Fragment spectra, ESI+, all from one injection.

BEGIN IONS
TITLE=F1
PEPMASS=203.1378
70.065 9 C4H8N+ (C5H11NO3 lost)
84.080 29 C5H10N+ (C4H9NO3 lost)
86.095 100 C5H12N+ (C4H7NO3 lost)
98.096 16 C6H12N+ (C3H7NO3 lost)
100.074 8 C5H10NO+ (C4H9NO2 lost)
102.091 7 C5H12NO+ (C4H7NO2 lost)
103.053 9 C8H7+ (CH12N2O3 lost)
107.071 28
110.096 11 C7H12N+ (C2H7NO3 lost)
112.109 8
120.081 8 C8H10N+ (CH9NO3 lost)
126.036 9
126.089 8
128.068 9 C6H10NO2+ (C3H9NO lost)
130.084 9 C6H12NO2+ (C3H7NO lost)
138.089 9 C8H12NO+ (CH7NO2 lost)
138.126 7
140.068 7 C7H10NO2+ (C2H9NO lost)
140.104 10 C8H14NO+ (CH5NO2 lost)
144.078 23
158.093 11
158.117 15
END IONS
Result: Ion C9H19N2O3+, likely [M+H]+ of C9H18N2O3; structure open. tR 0.4 min.

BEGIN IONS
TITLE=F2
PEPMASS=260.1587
83.059 18 C4H7N2+ (C7H15NO4 lost)
84.043 100 C4H6NO+ (C7H16N2O3 lost)
84.080 13 C5H10N+ (C6H12N2O4 lost)
86.095 80 C5H12N+ (C6H10N2O4 lost)
87.099 4
102.055 7 C4H8NO2+ (C7H14N2O2 lost)
110.070 5 C5H8N3+ (C6H14O4 lost)
120.078 10 C8H10N+ (C3H12N2O4 lost)
123.042 7 C7H7O2+ (C4H15N3O2 lost)
129.065 11 C5H9N2O2+ (C6H13NO2 lost)
129.100 6
132.100 25 C6H14NO2+ (C5H8N2O2 lost)
136.073 6
143.117 8 C7H15N2O+ (C4H7NO3 lost)
152.068 6 C8H10NO2+ (C3H12N2O2 lost)
160.084 8
173.082 5
180.064 5
196.143 6 C10H18N3O+ (CH2O2 + H2O lost)
197.127 21 C10H17N2O2+ (CH5NO2 lost)
242.148 19 C11H20N3O3+ (H2O lost)
243.135 5
END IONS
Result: Ion C11H22N3O4+, likely [M+H]+ of C11H21N3O4; structure open. Likely class: Carboxylic acids and derivatives. This scan alone may not settle the call. tR 0.5 min.

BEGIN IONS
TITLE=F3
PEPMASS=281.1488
84.081 6 C5H10N+ (C9H11NO4 lost)
86.095 10 C5H12N+ (C9H9NO4 lost)
91.052 19 C7H7+ (C7H14N2O4 lost)
95.056 6
101.059 9 C5H9O2+ (C9H12N2O2 lost)
116.069 10 C5H10NO2+ (C9H11NO2 lost)
118.062 7
119.047 26 C8H7O+ (C6H14N2O3 lost)
120.078 19 C8H10N+ (C6H11NO4 lost)
123.043 36 C7H7O2+ (C7H14N2O2 lost)
123.077 6
129.101 8 C6H13N2O+ (C8H8O3 lost)
132.098 6
135.091 9 C8H11N2+ (C6H10O4 lost)
136.074 100 C8H10NO+ (C6H11NO3 lost)
137.076 9
150.077 7
163.085 6 C9H11N2O+ (C5H10O3 lost)
165.053 9 C9H9O3+ (C5H12N2O lost)
183.113 7
279.138 7
281.147 14 C14H21N2O4+ precursor
END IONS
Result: [M+H]+ of C14H20N2O4; a weak lead is Tyrosyl-Valine, CC(C)C(NC(=O)C(N)Cc1ccc(O)cc1)C(=O)O or something close to it. tR 0.6 min.
Structure candidates for C14H20N2O4 [M+H]+, most likely first: Tyrosyl-Valine, CC(C)C(NC(=O)C(N)Cc1ccc(O)cc1)C(=O)O (51%) | Val-Tyr, CC(C)C(N)C(=O)NC(Cc1ccc(O)cc1)C(=O)O (4%) | none of these (45%)

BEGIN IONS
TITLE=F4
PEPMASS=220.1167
60.045 10 C2H6NO+ (C7H12O4 lost)
70.028 11 C3H4NO+ (C6H14O4 lost)
84.080 13 C5H10N+ (C4H8O5 lost)
86.096 100 C5H12N+ (C4H6O5 lost)
90.054 27 C3H8NO2+ (C6H10O3 lost)
95.056 17
98.022 22 C4H4NO2+ (C5H14O3 lost)
119.061 12
120.078 24
123.091 12
124.074 61 C7H10NO+ (C2H8O4 lost)
130.062 14
132.042 11 C8H6NO+ (CH12O4 lost)
132.099 16 C6H14NO2+ (C3H4O3 lost)
136.073 12 C8H10NO+ (CH8O4 lost)
142.086 14 C7H12NO2+ (C2H6O3 lost)
144.076 11
158.060 15
160.094 10 C7H14NO3+ (C2H4O2 lost)
184.095 12 C9H14NO3+ (2 H2O lost)
202.106 11 C9H16NO4+ (H2O lost)
218.081 17
END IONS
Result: [M+H]+ of C9H17NO5; best candidate, uncertain: pantothenic acid, CC(C)(CO)C(O)C(=O)NCCC(=O)O. tR 0.6 min.
Structure candidates for C9H17NO5 [M+H]+, most likely first: pantothenic acid, CC(C)(CO)C(O)C(=O)NCCC(=O)O (56%) | 2-(2,3-dihydroxypropanoylamino)-3-methylpentanoic acid, CCC(C)C(NC(=O)C(O)CO)C(=O)O (4%) | none of these (40%)

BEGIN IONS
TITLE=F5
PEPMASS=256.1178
84.079 13 C5H10N+ (C7H8O5 lost)
85.064 9 C5H9O+ (C7H9NO4 lost)
86.096 10 C5H12N+ (C7H6O5 lost)
108.079 7 C7H10N+ (C5H8O5 lost)
110.059 10 C6H8NO+ (C6H10O4 lost)
111.054 11
120.079 10 C8H10N+ (C4H8O5 lost)
124.078 8
126.053 100 C6H8NO2+ (C6H10O3 lost)
127.037 6 C6H7O3+ (C6H11NO2 lost)
136.076 9 C8H10NO+ (C4H8O4 lost)
137.064 7
148.110 7 C10H14N+ (C2H4O5 lost)
164.069 17 C9H10NO2+ (C3H8O3 lost)
167.085 15
168.086 10
192.103 35
210.111 68 C11H16NO3+ (CH2O2 lost)
211.115 8
220.104 7
254.143 12
256.117 50 C12H18NO5+ precursor
END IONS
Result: Tentative composition C12H18NO5+. tR 0.6 min.

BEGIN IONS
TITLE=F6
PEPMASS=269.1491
69.044 16 C3H5N2+
84.080 18 C5H10N+ (C8H11NO4 lost)
86.096 28 C5H12N+ (C8H9NO4 lost)
109.074 16 C6H9N2+ (C7H12O4 lost)
120.078 29
121.077 18
129.100 23 C6H13N2O+ (C7H8O3 lost)
132.101 27 C6H14NO2+ (C7H7NO2 lost)
135.089 20
136.073 15 C8H10NO+ (C5H11NO3 lost)
148.111 19 C10H14N+ (C3H7NO4 lost)
152.080 21
167.079 17 C8H11N2O2+ (C5H10O2 lost)
167.115 15
168.064 19 C8H10NO3+ (C5H11NO lost)
169.096 39 C8H13N2O2+ (C5H8O2 lost)
177.101 14 C10H13N2O+ (C3H8O3 lost)
181.096 14 C9H13N2O2+ (C4H8O2 lost)
207.115 15
267.134 20
267.171 20
269.149 100 C13H21N2O4+ precursor
END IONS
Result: Tentative composition C13H21N2O4+. tR 0.6 min.

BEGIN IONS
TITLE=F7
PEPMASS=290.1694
72.081 17 C4H10N+
84.080 19 C5H10N+
86.095 100 C5H12N+
110.067 20
126.053 20 C6H8NO2+ (C6H16N2O3 lost)
126.090 28 C7H12NO+ (C5H12N2O4 lost)
129.102 20 C6H13N2O+ (C6H11NO4 lost)
130.061 13
131.082 11
132.101 14 C6H14NO2+ (C6H10N2O3 lost)
136.075 19 C8H10NO+ (C4H14N2O4 lost)
143.116 61 C7H15N2O+ (C5H9NO4 lost)
144.101 30 C7H14NO2+ (C5H10N2O3 lost)
159.091 29 C10H11N2+ (C2H13NO5 lost)
160.075 13 C10H10NO+ (C2H14N2O4 lost)
173.128 72 C8H17N2O2+ (C4H7NO3 lost)
178.096 22 C9H12N3O+ (C3H12O4 lost)
189.125 11
190.097 48 C10H12N3O+ (C2H12O4 lost)
191.117 24 C11H15N2O+ (CH9NO4 lost)
196.106 22 C9H14N3O2+ (C3H10O3 lost)
210.114 14
END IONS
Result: Tentative composition C12H24N3O5+. tR 0.7 min.
Structure candidates for C12H23N3O5 [M+H]+, most likely first: Gly-Ile-Thr, CCC(C)C(NC(=O)CN)C(=O)NC(C(=O)O)C(C)O (40%) | Ala-Ser-Ile, CCC(C)C(NC(=O)C(CO)NC(=O)C(C)N)C(=O)O (3%) | none of these (57%)

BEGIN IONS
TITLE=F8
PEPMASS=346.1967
70.065 14 C4H8N+
84.044 16 C4H6NO+
84.080 17 C5H10N+
86.095 100 C5H12N+
102.053 17 C4H8NO2+
110.071 17 C5H8N3+
116.069 31 C5H10NO2+
129.101 22 C6H13N2O+
136.074 35 C8H10NO+
141.102 15 C7H13N2O+
143.115 13
155.117 13 C8H15N2O+ (C7H13NO5 lost)
166.085 13 C9H12NO2+ (C6H16N2O4 lost)
171.072 14
183.112 41 C9H15N2O2+ (C6H13NO4 lost)
185.163 37 C10H21N2O+ (C5H7NO5 lost)
200.089 13 C9H14NO4+ (C6H14N2O2 lost)
201.122 44 C9H17N2O3+ (C6H11NO3 lost)
237.058 13
247.125 14 C10H19N2O5+ (C5H9NO lost)
285.135 17
344.191 14
END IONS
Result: Tentative composition C15H28N3O6+. This scan alone may not settle the call. tR 0.7 min.
Structure candidates for C15H27N3O6 [M+H]+, most likely first: Leu-Asp-Val, CC(C)CC(N)C(=O)NC(CC(=O)O)C(=O)NC(C(=O)O)C(C)C (11%) | Asp-Ile-Val, CCC(C)C(NC(=O)C(N)CC(=O)O)C(=O)NC(C(=O)O)C(C)C (9%) | Asp-Leu-Val, CC(C)CC(NC(=O)C(N)CC(=O)O)C(=O)NC(C(=O)O)C(C)C (4%) | Leu-Val-Asp, CC(C)CC(N)C(=O)NC(C(=O)NC(CC(=O)O)C(=O)O)C(C)C (4%) | none of these (72%)

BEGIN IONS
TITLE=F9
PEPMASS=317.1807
70.065 19 C4H8N+
84.043 30 C4H6NO+
84.080 27 C5H10N+
86.095 64 C5H12N+
102.053 26 C4H8NO2+
116.068 34
124.038 22 C6H6NO2+ (C7H19N3O3 lost)
129.100 24 C6H13N2O+ (C7H12N2O4 lost)
132.100 18 C6H14NO2+ (C7H11N3O3 lost)
141.065 26 C6H9N2O2+ (C7H16N2O3 lost)
141.101 24 C7H13N2O+ (C6H12N2O4 lost)
143.117 22 C7H15N2O+ (C6H10N2O4 lost)
149.058 19 C9H9O2+ (C4H16N4O3 lost)
155.116 27 C8H15N2O+ (C5H10N2O4 lost)
158.090 17 C6H12N3O2+ (C7H13NO3 lost)
159.075 18 C6H11N2O3+ (C7H14N2O2 lost)
173.126 31 C8H17N2O2+ (C5H8N2O3 lost)
200.137 17 C9H18N3O2+ (C4H7NO3 lost)
201.123 17 C9H17N2O3+ (C4H8N2O2 lost)
211.085 35
301.119 27
315.191 100
END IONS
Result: Ion C13H25N4O5+, likely [M+H]+ of C13H24N4O5; structure open. This scan alone may not settle the call. tR 0.7 min.

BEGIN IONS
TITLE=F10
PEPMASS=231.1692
69.070 9 C5H9+ (C6H14N2O3 lost)
70.065 21 C4H8N+ (C7H15NO3 lost)
71.066 2
72.079 6 C4H10N+ (C7H13NO3 lost)
74.060 14 C3H8NO+ (C8H15NO2 lost)
82.065 4
84.044 4 C4H6NO+ (C7H17NO2 lost)
84.079 7 C5H10N+ (C6H13NO3 lost)
85.076 5 C4H9N2+ (C7H14O3 lost)
86.095 100 C5H12N+ (C6H11NO3 lost)
87.098 6
91.054 3
101.058 3
103.053 3
116.069 32 C5H10NO2+ (C6H13NO lost)
129.099 2
130.063 4
132.100 6 C6H14NO2+ (C5H9NO lost)
139.122 28 C8H15N2+ (C3H8O3 lost)
185.127 12 C9H17N2O2+ (C2H6O lost)
186.117 3
215.092 3
END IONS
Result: [M+H]+ of C11H22N2O3; a weak lead is H-Ile-Val-OH, CCC(C)C(N)C(=O)NC(C(=O)O)C(C)C or something close to it. tR 0.7 min.
Structure candidates for C11H22N2O3 [M+H]+, most likely first: H-Ile-Val-OH, CCC(C)C(N)C(=O)NC(C(=O)O)C(C)C (11%) | Leucylvaline, CC(C)CC(N)C(=O)NC(C(=O)O)C(C)C (9%) | none of these (80%)

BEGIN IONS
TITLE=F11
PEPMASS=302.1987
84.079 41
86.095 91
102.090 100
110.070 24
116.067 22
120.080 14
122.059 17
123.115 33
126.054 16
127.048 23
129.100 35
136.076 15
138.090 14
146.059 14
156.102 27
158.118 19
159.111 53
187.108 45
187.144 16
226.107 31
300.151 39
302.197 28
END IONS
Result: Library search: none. Formula: undetermined. Fragments with one fitting formula: 123.115 C9H15+, 86.095 C5H12N+, 84.079 C5H10N+. Often a marker: 86.095 (leucine or isoleucine immonium), 84.079 (lysine or pipecolate immonium); isomers are possible. tR 0.7 min.

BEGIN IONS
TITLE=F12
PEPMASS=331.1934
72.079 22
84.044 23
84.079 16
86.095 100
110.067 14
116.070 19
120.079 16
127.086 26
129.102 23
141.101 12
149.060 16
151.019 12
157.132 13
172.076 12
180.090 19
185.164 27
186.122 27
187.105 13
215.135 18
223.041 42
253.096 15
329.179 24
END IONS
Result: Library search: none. Formula: undetermined. Fragments with one fitting formula: 129.102 C6H13N2O+, 127.086 C6H11N2O+, 116.070 C5H10NO2+, 86.095 C5H12N+, 84.079 C5H10N+, 84.044 C4H6NO+, 72.079 C4H10N+. Often a marker: 86.095 (leucine or isoleucine immonium), 84.079 (lysine or pipecolate immonium), 84.044 (glutamate or glutamine fragment); isomers are possible. tR 0.7 min.

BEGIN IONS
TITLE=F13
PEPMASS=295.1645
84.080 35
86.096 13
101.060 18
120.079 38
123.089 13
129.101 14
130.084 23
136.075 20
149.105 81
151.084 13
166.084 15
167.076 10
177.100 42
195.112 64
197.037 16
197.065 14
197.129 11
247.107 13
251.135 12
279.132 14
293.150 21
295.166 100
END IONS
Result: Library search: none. Ranked ion formulas (unconfirmed): C15H23N2O4+ 0.39. Losses from the precursor: C6H10O4 to 149.105. Fragments with one fitting formula: 101.060 C5H9O2+, 86.096 C5H12N+, 84.080 C5H10N+. Often a marker: 86.096 (leucine or isoleucine immonium), 84.080 (lysine or pipecolate immonium); isomers are possible. tR 0.8 min.

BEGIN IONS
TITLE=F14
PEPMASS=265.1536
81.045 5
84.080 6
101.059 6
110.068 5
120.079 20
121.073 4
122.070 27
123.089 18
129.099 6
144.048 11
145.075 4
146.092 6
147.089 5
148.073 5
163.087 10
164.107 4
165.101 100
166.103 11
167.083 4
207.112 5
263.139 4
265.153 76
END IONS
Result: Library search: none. Ranked ion formulas (unconfirmed): C14H21N2O3+ 0.36. Fragments with one fitting formula: 84.080 C5H10N+, 81.045 C4H5N2+. tR 0.8 min.

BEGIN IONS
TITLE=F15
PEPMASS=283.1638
70.065 10 C4H8N+
83.058 20
84.080 15 C5H10N+ (C9H13NO4 lost)
95.058 10 C5H7N2+ (C9H16O4 lost)
110.069 17
118.063 13 C8H8N+ (C6H15NO4 lost)
120.078 14
124.086 23
125.069 22 C6H9N2O+ (C8H14O3 lost)
129.099 13
132.079 10 C9H10N+ (C5H13NO4 lost)
136.073 39
142.097 11
144.078 22
146.059 64 C9H8NO+ (C5H15NO3 lost)
159.090 11
170.059 17 C11H8NO+ (C3H15NO3 lost)
183.111 47 C9H15N2O2+ (C5H8O2 lost)
188.070 64 C11H10NO2+ (C3H13NO2 lost)
266.186 12
281.149 11
283.164 100 C14H23N2O4+ precursor
END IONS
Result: Tentative composition C14H23N2O4+. This scan alone may not settle the call. tR 0.8 min.

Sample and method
Organism or sample type: Homo sapiens
Acquired on: maXis
Material: homogenized human fecal material
Method: positive polarity, maXis Q-TOF
Title: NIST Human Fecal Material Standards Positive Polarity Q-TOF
